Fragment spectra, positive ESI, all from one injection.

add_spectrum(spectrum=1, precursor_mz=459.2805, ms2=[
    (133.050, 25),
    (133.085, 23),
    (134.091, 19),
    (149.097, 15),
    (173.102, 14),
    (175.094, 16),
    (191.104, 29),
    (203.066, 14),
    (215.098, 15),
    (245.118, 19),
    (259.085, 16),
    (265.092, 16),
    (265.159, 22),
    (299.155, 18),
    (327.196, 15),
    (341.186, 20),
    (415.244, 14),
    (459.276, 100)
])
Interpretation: Ion formula C20H43O11+; adduct and structure open. This scan alone may not settle the call. Some main peaks are unassigned, so the spectrum may be mixed. Retention time: 150 s.

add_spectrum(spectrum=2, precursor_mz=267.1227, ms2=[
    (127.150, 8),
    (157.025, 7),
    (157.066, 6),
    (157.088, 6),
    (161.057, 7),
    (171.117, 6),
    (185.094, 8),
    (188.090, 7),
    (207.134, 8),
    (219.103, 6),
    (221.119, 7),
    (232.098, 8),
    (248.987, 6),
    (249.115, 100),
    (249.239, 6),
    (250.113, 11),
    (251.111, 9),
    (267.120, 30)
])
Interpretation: Tentative composition C14H19O5+. Retention time: 150 s.

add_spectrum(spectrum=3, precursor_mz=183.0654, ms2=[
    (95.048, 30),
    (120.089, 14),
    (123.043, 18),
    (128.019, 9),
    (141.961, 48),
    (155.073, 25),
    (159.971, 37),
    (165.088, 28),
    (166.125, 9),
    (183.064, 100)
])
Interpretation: Ion formula C9H11O4+; adduct and structure open. Retention time: 152 s.

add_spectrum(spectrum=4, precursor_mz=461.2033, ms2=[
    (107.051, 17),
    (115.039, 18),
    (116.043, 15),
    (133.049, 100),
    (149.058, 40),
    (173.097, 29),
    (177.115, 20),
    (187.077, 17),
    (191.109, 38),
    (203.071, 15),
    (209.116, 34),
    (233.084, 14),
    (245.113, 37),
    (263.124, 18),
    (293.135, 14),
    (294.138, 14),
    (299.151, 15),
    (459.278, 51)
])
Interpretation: Ion formula C21H33O11+; adduct and structure open. This scan alone may not settle the call. Some main peaks are unassigned, so the spectrum may be mixed. Retention time: 153 s.

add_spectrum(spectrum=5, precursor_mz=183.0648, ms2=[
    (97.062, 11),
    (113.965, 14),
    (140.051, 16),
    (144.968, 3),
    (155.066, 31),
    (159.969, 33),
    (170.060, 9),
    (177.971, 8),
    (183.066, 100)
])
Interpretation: Ion C9H11O4+, likely [M+H]+ of C9H10O4; structure open. Retention time: 155 s.

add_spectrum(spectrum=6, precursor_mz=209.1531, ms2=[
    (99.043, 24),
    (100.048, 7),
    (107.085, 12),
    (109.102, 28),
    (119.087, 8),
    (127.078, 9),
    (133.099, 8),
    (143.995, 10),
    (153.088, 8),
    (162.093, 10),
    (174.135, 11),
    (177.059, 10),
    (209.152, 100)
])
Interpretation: Ion C13H21O2+, likely [M+H]+ of C13H20O2; structure open. Retention time: 156 s.

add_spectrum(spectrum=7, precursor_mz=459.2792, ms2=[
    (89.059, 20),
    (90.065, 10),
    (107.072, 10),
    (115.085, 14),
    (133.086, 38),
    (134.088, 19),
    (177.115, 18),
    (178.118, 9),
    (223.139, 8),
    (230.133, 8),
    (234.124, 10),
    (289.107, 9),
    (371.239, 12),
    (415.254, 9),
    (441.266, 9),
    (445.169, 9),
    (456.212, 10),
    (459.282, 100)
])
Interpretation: Likely decaethylene glycol, OCCOCCOCCOCCOCCOCCOCCOCCOCCOCCO (C20H42O11, [M+H]+). Retention time: 156 s.

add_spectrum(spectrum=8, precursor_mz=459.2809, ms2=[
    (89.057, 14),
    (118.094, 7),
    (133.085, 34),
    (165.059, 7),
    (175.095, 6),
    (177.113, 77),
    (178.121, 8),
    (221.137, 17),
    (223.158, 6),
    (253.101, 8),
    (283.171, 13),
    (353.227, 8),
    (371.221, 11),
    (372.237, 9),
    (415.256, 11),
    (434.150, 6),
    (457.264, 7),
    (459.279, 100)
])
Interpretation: Likely decaethylene glycol, OCCOCCOCCOCCOCCOCCOCCOCCOCCOCCO (C20H42O11, [M+H]+). This scan alone may not settle the call. (p = 0.77). Retention time: 159 s.
Structure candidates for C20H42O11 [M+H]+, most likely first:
- decaethylene glycol, OCCOCCOCCOCCOCCOCCOCCOCCOCCOCCO (77%)
- COC(COCCOCCOCCOCCOCCOCCOCCOCCO)OC (5%)
- CCOC(O)COCCOCCOCCOCCOCCOCCOCCOCCO (4%)
- other (14%)
Peak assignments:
- 459.279 precursor
- 415.256 C18H39O10+ (C2H4O lost)
- 221.137 C10H21O5+ (*CCOCCOCCOCCOCCO)
- 177.113 C8H17O4+ (*CCOCCOCCOCCO)
- 175.095 C8H15O4+
- 133.085 C6H13O3+ (*CCOCCOCCO)

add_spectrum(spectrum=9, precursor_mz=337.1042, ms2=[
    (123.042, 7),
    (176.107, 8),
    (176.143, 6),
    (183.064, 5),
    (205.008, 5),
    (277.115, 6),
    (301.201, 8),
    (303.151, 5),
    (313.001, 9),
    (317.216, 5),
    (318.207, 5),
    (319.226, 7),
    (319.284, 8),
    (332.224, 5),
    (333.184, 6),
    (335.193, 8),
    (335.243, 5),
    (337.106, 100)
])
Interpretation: Ion formula C18H18NaO5+; adduct and structure open. This ion alone may not settle the call. Retention time: 159 s.

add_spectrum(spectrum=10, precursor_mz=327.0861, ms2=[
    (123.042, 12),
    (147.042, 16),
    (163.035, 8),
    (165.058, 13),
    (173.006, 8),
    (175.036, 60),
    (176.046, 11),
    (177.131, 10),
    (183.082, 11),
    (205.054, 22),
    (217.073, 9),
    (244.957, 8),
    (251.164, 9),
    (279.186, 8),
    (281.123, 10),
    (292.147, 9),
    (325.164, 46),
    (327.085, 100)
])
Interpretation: Ion formula C18H15O6+; adduct and structure open. This scan alone may not settle the call. Some main peaks are unassigned, so the spectrum may be mixed. Retention time: 159 s.

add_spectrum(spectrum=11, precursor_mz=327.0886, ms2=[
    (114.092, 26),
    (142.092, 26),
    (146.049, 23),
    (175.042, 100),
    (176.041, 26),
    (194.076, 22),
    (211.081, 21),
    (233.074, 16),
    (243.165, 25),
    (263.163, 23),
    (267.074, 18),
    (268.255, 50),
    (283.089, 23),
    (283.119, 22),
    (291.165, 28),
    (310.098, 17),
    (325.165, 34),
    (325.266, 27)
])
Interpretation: Tentative composition C18H15O6+. This scan alone may not settle the call. Some main peaks are unassigned, so the spectrum may be mixed. Retention time: 160 s.

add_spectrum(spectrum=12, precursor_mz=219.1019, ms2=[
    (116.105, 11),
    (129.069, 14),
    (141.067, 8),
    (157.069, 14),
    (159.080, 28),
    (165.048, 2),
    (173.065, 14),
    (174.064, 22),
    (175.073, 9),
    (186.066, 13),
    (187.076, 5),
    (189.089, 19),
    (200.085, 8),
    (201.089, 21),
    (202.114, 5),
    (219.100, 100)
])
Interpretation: Ion formula C13H15O3+; adduct and structure open. Retention time: 162 s.

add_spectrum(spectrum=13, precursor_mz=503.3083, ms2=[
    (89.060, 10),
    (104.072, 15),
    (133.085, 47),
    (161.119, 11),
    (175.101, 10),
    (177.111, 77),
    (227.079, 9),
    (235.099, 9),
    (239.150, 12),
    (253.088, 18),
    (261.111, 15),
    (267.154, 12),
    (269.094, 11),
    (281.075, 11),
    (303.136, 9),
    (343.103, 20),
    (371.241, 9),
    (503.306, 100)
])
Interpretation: Likely undecaethylene glycol, OCCOCCOCCOCCOCCOCCOCCOCCOCCOCCOCCO (C22H46O12, [M+H]+). Retention time: 162 s.

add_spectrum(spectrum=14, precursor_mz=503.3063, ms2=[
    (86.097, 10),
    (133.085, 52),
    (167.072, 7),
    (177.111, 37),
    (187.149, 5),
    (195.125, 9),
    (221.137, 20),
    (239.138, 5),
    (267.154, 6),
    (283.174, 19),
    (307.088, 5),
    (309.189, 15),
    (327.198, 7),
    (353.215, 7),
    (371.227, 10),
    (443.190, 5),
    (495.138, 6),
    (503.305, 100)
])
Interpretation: Low-mass fragments fit 86.097 C5H12N+. Often a marker: 86.097 (leucine or isoleucine immonium); isomers are possible. Formula: undetermined. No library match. Retention time: 164 s.

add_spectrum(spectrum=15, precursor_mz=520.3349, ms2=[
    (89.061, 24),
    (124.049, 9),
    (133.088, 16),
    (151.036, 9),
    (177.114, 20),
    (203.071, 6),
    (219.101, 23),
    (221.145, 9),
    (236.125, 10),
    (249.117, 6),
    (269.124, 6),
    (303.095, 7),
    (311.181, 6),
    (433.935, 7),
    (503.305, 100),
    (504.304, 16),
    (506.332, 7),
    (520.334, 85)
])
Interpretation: Tentatively undecaethylene glycol, OCCOCCOCCOCCOCCOCCOCCOCCOCCOCCOCCO (C22H46O12, [M+NH4]+). This scan alone may not settle the call. (p = 0.68). Retention time: 164 s.
Structure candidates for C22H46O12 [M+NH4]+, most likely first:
- undecaethylene glycol, OCCOCCOCCOCCOCCOCCOCCOCCOCCOCCOCCO (68%)
- other (32%)
Peak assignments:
- 520.334 precursor
- 504.304 C21H46NO12+ (CH4 lost)
- 503.305 C22H47O12+ (NH3 lost)
- 269.124 C10H21O8+
- 219.101 C13H15O3+
- 203.071 C12H11O3+
- 89.061 C4H9O2+

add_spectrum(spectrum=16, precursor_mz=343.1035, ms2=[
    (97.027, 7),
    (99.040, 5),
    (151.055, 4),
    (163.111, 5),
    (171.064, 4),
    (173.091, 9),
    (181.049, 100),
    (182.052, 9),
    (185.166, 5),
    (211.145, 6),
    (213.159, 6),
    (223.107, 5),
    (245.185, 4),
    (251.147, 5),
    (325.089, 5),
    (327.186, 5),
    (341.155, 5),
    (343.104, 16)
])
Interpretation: Tentative composition C15H19O9+. Possibly formed in the source. (p = 0.58). Retention time: 164 s.
Peak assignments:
- 343.104 precursor
- 325.089 C15H17O8+ (H2O lost)
- 181.049 C9H9O4+
- 171.064 C8H11O4+
- 163.111 C11H15O+
- 151.055 C12H7+

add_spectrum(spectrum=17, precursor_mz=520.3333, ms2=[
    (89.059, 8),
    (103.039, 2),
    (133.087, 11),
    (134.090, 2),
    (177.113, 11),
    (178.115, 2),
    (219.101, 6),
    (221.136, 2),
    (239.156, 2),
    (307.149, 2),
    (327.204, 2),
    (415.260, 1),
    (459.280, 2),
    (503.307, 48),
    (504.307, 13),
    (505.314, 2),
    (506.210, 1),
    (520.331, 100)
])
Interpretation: Likely undecaethylene glycol, OCCOCCOCCOCCOCCOCCOCCOCCOCCOCCOCCO (C22H46O12, [M+NH4]+). (p = 0.83). Retention time: 166 s.
Structure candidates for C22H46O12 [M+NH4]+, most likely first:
- undecaethylene glycol, OCCOCCOCCOCCOCCOCCOCCOCCOCCOCCOCCO (83%)
- other (17%)
Peak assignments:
- 520.331 precursor
- 503.307 C22H47O12+ (NH3 lost)
- 221.136 C10H21O5+ (*CCOCCOCCOCCOCCO)
- 219.101 C13H15O3+
- 177.113 C8H17O4+ (*CCOCCOCCOCCO)
- 133.087 C6H13O3+ (*CCOCCOCCO)
- 103.039 C4H7O3+
- 89.059 C4H9O2+ (*CCOCCO)

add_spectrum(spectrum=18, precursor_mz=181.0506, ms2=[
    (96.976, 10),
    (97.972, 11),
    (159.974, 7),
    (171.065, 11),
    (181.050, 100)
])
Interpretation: Tentative composition C9H9O4+. This scan alone may not settle the call. Retention time: 166 s.

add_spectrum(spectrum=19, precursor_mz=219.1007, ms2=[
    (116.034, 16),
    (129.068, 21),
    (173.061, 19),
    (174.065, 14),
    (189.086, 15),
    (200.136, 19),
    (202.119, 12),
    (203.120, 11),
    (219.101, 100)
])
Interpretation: Tentative composition C13H15O3+. Retention time: 166 s.

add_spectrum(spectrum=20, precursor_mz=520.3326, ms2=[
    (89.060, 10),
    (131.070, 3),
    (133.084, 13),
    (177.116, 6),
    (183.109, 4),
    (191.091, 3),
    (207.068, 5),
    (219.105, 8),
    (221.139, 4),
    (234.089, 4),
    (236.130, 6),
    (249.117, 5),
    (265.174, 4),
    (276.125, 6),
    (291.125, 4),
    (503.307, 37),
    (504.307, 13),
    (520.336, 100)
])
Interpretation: Tentative composition C22H50NO12+. (p = 0.84). Retention time: 167 s.
Peak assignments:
- 520.336 precursor
- 503.307 C22H47O12+ (NH3 lost)
- 276.125 C15H18NO4+
- 236.130 C13H18NO3+
- 221.139 C10H21O5+
- 191.091 C8H15O5+
- 131.070 C6H11O3+
- 89.060 C4H9O2+

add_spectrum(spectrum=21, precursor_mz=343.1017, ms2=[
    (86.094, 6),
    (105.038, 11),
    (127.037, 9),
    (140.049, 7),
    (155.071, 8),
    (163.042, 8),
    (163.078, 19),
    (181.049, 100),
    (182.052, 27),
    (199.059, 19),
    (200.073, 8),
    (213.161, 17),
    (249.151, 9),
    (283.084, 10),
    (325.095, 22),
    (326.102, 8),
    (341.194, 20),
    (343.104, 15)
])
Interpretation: Ion C15H19O9+, likely [M+H]+ of C15H18O9; structure open. This scan alone may not settle the call. (p = 0.76). Retention time: 168 s.
Peak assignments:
- 343.104 precursor
- 199.059 C9H11O5+
- 181.049 C9H9O4+
- 155.071 C8H11O3+

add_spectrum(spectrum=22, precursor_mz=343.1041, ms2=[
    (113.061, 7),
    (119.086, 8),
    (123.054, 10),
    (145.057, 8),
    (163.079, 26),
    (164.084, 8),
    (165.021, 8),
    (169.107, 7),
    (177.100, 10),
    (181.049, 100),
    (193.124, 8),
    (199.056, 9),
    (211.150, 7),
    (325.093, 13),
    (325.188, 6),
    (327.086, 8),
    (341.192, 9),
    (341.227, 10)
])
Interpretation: Ion C15H19O9+, likely [M+H]+ of C15H18O9; structure open. This scan alone may not settle the call. (p = 0.74). Retention time: 168 s.
Peak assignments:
- 325.093 C15H17O8+ (H2O lost)
- 193.124 C12H17O2+
- 181.049 C9H9O4+
- 119.086 C9H11+
- 113.061 C6H9O2+

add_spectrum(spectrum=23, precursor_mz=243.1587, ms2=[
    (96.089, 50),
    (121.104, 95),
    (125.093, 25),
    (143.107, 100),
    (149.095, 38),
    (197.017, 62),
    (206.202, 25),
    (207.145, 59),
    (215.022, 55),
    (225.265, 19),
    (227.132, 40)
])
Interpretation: Tentative composition C13H23O4+. This scan alone may not settle the call. Retention time: 170 s.

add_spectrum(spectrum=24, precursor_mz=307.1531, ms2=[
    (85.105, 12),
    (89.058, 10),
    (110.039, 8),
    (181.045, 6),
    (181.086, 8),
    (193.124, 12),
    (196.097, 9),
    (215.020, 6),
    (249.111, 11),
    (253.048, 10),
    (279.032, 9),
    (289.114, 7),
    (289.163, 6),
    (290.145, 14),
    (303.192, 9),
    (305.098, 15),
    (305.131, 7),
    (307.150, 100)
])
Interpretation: Tentative composition C15H24NaO5+. This scan alone may not settle the call. Retention time: 171 s.

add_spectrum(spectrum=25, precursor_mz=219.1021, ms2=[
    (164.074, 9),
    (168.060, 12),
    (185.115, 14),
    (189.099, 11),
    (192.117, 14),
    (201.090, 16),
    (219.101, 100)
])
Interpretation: Tentative composition C13H15O3+. This scan alone may not settle the call. Retention time: 172 s.

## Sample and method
Source: Homo sapiens
Acquired on: maXis
Preparation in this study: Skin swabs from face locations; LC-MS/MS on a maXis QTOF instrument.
Treatment: Colgate facial cleanser
Time: day 14, 24 hours after use
Material: facial skin swab
Study: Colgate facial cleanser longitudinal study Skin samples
Keywords: Facial cleanser, skin, temporal
Repository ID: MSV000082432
